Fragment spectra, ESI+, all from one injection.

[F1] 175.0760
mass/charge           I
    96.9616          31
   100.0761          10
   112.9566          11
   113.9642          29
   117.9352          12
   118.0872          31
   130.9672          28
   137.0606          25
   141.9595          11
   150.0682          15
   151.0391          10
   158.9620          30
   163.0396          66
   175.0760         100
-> Tentative composition C11H11O2+. Some main peaks are unassigned, so the spectrum may be mixed.

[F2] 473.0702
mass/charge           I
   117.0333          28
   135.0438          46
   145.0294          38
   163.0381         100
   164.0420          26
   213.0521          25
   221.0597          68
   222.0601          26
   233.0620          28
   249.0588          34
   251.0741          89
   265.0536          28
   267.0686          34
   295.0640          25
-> Tentative composition C20H18NaO12+. (p = 0.61).
Peaks: 233.0620 C16H9O2+; 213.0521 C11H10NaO3+; 163.0381 C7H8NaO3+; 145.0294 C9H5O2+; 135.0438 C8H7O2+; 117.0333 C8H5O+
Possible structures for C20H18O12 [M+Na]+ (probability): O=C(C=Cc1ccc(O)c(O)c1)OC(C(=O)O)C(O)COC(=O)c1cc(O)c(O)c(O)c1 (10%); O=C(C=Cc1ccc(O)c(O)c1)OC(COC(=O)c1cc(O)c(O)c(O)c1)C(O)C(=O)O (7%); not listed (83%)

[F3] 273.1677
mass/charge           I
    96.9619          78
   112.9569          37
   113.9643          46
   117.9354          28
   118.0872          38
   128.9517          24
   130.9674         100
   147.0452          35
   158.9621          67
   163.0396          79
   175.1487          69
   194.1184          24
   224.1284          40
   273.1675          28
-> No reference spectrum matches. No confident formula.

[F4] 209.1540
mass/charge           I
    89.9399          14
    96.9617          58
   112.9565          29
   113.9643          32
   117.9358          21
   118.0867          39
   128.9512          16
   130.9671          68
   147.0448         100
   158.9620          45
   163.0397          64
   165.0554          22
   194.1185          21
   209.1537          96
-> Tentative composition C13H21O2+. Some main peaks are unassigned, so the spectrum may be mixed.

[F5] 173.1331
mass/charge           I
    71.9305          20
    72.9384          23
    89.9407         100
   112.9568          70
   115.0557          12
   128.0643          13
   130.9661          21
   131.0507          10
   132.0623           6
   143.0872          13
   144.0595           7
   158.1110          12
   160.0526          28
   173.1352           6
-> Tentative composition C13H17+. Another ion of the same compound would help confirm this. Some main peaks are unassigned, so the spectrum may be mixed.

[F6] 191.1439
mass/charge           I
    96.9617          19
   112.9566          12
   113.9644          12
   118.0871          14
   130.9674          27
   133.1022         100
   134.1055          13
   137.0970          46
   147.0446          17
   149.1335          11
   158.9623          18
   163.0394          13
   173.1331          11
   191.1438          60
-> C13H19O+; most likely C13H18O as [M+H]+. No structure assigned. (p = 0.74).
Peaks: 191.1438 precursor; 173.1331 C13H17+; 149.1335 C11H17+; 137.0970 C9H13O+; 133.1022 C10H13+
Possible structures for C13H18O [M+H]+ (probability): 4-(2,4,4-trimethylcyclohexa-1,5-dien-1-yl)but-3-en-2-one, CC(=O)C=CC1=C(C)CC(C)(C)C=C1 (10%); 4-(2,6,6-trimethylcyclohexa-2,4-dien-1-yl)but-3-en-2-one, CC(=O)C=CC1C(C)=CC=CC1(C)C (5%); Megastigmatrienone, C=CC=CC1C(C)=CC(=O)CC1(C)C (5%); not listed (80%)

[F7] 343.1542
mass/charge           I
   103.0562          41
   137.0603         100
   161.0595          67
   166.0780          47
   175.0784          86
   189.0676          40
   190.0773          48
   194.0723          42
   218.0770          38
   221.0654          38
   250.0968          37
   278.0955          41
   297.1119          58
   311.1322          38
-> C20H23O5+; most likely C20H22O5 as [M+H]+. No structure assigned. (p = 0.79).
Peaks: 297.1119 C18H17O4+; 278.0955 C18H14O3+•; 194.0723 C14H10O+•; 166.0780 C13H10+•; 161.0595 C10H9O2+; 137.0603 C8H9O2+

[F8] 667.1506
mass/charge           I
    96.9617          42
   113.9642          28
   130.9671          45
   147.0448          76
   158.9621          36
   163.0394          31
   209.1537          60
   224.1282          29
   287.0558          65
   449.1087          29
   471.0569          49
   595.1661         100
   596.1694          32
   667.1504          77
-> C29H31O18+; most likely C29H30O18 as [M+H]+. No structure assigned. A better scan would help confirm this. (p = 0.77).
Peaks: 667.1504 precursor; 595.1661 C27H31O15+; 471.0569 C22H15O12+; 449.1087 C21H21O11+; 287.0558 C15H11O6+; 209.1537 C13H21O2+; 163.0394 C9H7O3+; 147.0448 C9H7O2+

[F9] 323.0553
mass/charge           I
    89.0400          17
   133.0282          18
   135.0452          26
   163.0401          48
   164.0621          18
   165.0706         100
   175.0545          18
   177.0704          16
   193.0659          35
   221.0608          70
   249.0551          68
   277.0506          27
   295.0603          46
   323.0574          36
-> C18H11O6+; most likely C18H10O6 as [M+H]+. No structure assigned. (p = 0.86).
Peaks: 323.0574 precursor; 295.0603 C17H11O5+; 277.0506 C17H9O4+; 249.0551 C16H9O3+; 221.0608 C15H9O2+; 193.0659 C14H9O+; 177.0704 C14H9+; 164.0621 C13H8+•; 133.0282 C8H5O2+; 89.0400 C7H5+

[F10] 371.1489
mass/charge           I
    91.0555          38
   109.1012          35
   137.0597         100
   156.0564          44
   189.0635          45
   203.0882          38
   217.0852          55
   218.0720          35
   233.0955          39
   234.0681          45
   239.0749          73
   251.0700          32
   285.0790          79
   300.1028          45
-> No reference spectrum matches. No confident formula. Small ions: 109.1012 C8H13+, 91.0555 C7H7+. Commonly read as 91.0555 (benzyl or tropylium), though other structures fit.

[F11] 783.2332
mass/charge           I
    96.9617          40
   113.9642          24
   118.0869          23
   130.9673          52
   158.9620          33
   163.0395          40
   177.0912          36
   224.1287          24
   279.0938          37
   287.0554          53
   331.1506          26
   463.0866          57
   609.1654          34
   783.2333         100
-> Ion formula C35H43O20+; adduct and structure open. A better scan would help confirm this.

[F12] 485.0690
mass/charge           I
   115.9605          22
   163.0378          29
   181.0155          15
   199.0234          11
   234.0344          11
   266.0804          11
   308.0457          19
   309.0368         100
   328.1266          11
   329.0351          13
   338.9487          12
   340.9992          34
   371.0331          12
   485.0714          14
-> Tentative composition C21H18NaO12+. (p = 0.80).
Peaks: 485.0714 precursor; 309.0368 C15H10NaO6+; 266.0804 C13H14O6+•; 181.0155 C8H5O5+; 163.0378 C7H8NaO3+

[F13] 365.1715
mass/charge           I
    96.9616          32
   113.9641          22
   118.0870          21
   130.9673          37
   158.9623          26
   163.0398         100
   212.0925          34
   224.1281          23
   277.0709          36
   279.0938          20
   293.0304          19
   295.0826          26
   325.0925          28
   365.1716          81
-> C18H25N2O6+; most likely C18H24N2O6 as [M+H]+. No structure assigned.

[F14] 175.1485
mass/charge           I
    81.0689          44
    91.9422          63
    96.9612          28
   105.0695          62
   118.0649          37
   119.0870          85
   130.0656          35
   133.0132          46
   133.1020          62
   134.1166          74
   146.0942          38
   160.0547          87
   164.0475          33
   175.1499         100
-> Tentative composition C13H19+. Some main peaks are unassigned, so the spectrum may be mixed.

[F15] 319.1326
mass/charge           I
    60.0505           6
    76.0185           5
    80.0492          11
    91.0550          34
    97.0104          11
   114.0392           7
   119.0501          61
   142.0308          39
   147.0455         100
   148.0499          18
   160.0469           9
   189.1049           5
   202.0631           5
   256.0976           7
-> Tentative composition C21H19O3+. (p = 0.59).
Peaks: 147.0455 C9H7O2+; 119.0501 C8H7O+; 91.0550 C7H7+

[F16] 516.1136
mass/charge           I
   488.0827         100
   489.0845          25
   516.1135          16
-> Tentative composition C22H23NNaO12+. Another ion of the same compound would help confirm this. (p = 0.67).
Peaks: 516.1135 precursor; 488.0827 C20H19NNaO12+

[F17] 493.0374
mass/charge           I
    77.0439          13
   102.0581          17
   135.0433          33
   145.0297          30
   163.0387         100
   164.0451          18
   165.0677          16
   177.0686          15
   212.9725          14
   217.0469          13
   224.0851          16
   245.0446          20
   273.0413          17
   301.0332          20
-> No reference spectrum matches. No confident formula.

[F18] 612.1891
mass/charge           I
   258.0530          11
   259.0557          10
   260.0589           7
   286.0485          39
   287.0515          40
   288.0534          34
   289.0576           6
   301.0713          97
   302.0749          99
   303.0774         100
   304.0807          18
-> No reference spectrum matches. Candidate ion formulas, none certain: C22H34N3O17+ 0.15; C34H30NO10+ 0.12.

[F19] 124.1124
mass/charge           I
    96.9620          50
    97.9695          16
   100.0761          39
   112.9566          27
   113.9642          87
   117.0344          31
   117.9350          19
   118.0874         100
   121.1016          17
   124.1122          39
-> Tentative composition C8H14N+. Some main peaks are unassigned, so the spectrum may be mixed.

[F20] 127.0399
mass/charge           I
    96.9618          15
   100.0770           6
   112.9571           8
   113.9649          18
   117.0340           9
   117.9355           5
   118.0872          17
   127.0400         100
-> Tentative composition C6H7O3+. May be an in-source fragment.

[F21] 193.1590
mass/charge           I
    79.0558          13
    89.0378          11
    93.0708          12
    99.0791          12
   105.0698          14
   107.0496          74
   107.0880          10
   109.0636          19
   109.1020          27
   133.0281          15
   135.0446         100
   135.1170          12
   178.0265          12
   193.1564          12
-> C13H21O+; most likely C13H20O as [M+H]+. No structure assigned.

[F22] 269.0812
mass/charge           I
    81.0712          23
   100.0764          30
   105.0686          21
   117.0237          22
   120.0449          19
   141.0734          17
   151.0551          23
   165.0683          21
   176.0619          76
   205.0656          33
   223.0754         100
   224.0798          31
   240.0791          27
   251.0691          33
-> C16H13O4+; most likely C16H12O4 as [M+H]+. No structure assigned.

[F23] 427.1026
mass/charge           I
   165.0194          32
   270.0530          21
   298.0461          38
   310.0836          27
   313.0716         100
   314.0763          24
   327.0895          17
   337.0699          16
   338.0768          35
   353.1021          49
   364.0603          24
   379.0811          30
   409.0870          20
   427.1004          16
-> [M+H-2H2O]+ of C22H22O11; a weak lead is Isoscoparin, COc1cc(-c2cc(=O)c3c(O)c(C4OC(CO)C(O)C(O)C4O)c(O)cc3o2)ccc1O or something close to it. (p = 0.58).
Peaks: 427.1004 precursor; 379.0811 C21H15O7+; 364.0603 C20H12O7+•; 353.1021 C20H17O6+; 327.0895 C18H15O6+; 313.0716 C17H13O6+; 310.0836 C18H14O5+•; 270.0530 C15H10O5+•; 165.0194 C8H5O4+
Possible structures for C22H22O11 [M+H-2H2O]+ (probability): Isoscoparin, COc1cc(-c2cc(=O)c3c(O)c(C4OC(CO)C(O)C(O)C4O)c(O)cc3o2)ccc1O (15%); not listed (85%)

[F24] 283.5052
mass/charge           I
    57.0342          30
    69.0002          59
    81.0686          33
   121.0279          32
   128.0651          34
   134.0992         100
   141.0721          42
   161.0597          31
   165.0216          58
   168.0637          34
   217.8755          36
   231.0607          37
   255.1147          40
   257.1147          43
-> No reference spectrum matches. No confident formula. Small ions: 57.0342 C3H5O+.

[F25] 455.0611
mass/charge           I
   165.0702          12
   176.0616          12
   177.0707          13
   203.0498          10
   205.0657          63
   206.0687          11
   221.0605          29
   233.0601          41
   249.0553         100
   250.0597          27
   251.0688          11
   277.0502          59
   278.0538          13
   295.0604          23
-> C22H15O11+; most likely C22H14O11 as [M+H]+. No structure assigned. (p = 0.77).
Peaks: 295.0604 C17H11O5+; 277.0502 C17H9O4+; 249.0553 C16H9O3+; 233.0601 C16H9O2+; 221.0605 C15H9O2+; 205.0657 C15H9O+; 177.0707 C14H9+; 165.0702 C13H9+

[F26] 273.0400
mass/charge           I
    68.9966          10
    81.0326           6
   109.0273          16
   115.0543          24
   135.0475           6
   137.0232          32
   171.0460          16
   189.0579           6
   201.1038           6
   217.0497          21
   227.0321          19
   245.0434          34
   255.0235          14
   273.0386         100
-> Possibly a dimer of the ion at 137.0232. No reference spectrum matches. No confident formula.

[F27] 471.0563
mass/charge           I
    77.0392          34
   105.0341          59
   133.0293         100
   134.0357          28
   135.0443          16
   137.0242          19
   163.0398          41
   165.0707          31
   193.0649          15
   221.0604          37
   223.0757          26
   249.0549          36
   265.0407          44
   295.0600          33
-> Reads as calcium adduct ion (CaC16H19N2O12+). (p = 0.51).

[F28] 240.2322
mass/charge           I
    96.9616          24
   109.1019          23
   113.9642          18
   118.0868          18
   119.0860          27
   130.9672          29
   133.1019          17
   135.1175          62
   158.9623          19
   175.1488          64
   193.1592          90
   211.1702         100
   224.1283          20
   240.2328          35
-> Tentative composition C15H30NO+. A better scan would help confirm this. Some main peaks are unassigned, so the spectrum may be mixed.

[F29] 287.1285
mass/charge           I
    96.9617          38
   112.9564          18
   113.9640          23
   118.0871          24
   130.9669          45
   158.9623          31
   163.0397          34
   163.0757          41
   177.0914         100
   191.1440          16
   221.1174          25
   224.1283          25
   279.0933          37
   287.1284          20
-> C17H19O4+; most likely C17H18O4 as [M+H]+. No structure assigned.
